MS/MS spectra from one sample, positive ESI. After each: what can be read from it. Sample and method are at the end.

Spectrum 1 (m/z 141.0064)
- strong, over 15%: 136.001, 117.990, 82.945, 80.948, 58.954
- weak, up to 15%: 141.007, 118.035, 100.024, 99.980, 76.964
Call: Likely magnesium adduct ion: MgC4H6N2Cl+. Retention time: 18 s.

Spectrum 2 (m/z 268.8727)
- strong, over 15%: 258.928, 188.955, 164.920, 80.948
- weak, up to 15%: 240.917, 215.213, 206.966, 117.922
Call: Reads as inorganic or metal-containing ion. Retention time: 20 s.

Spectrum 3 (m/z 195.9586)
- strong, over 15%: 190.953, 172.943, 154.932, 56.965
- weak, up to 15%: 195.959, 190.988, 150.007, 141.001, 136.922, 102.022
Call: Reads as inorganic or metal-containing ion. Retention time: 21 s.

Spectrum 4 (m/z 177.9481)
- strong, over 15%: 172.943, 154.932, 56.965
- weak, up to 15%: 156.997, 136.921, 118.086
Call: Reads as inorganic or metal-containing ion. Retention time: 23 s.

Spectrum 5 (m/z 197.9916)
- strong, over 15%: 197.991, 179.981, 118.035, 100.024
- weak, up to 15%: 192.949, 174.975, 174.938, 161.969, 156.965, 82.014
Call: Neutral losses: H2O to 179.981, SO3 to 118.035. Retention time: 23 s.

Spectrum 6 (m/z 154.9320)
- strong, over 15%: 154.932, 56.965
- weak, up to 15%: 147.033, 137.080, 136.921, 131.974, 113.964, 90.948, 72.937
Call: Reads as inorganic or metal-containing ion. Retention time: 25 s.

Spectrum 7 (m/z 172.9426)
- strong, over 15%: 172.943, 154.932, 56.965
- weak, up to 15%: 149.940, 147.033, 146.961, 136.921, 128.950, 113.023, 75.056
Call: Reads as inorganic or metal-containing ion. Retention time: 26 s.

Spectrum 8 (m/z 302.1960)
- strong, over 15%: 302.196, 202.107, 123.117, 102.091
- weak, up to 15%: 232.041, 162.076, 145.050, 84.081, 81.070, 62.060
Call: Tentatively CC1(C)CC(OC(=O)CCC(=O)O)CC(C)(C)N1CCO or a related isomer (C15H27NO5, [M+H]+). Retention time: 31 s.
Peaks: 62.060 C2H8NO+; 84.081 C5H10N+; 102.091 C5H12NO+; 123.117 C9H15+; 145.050 C6H9O4+; 162.076 C6H12NO4+; 202.107 C9H16NO4+; 302.196 C15H28NO5+ precursor
Structure candidates for C15H27NO5 [M+H]+, most likely first: CC1(C)CC(O)CC(C)(C)N1CCOC(=O)CCC(=O)O (0.30); CC1(C)CC(OC(=O)CCC(=O)O)CC(C)(C)N1CCO (0.30); other (0.40)

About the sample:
Source given for the study: environmental samples
Mass spectrometer: Q Exactive
Study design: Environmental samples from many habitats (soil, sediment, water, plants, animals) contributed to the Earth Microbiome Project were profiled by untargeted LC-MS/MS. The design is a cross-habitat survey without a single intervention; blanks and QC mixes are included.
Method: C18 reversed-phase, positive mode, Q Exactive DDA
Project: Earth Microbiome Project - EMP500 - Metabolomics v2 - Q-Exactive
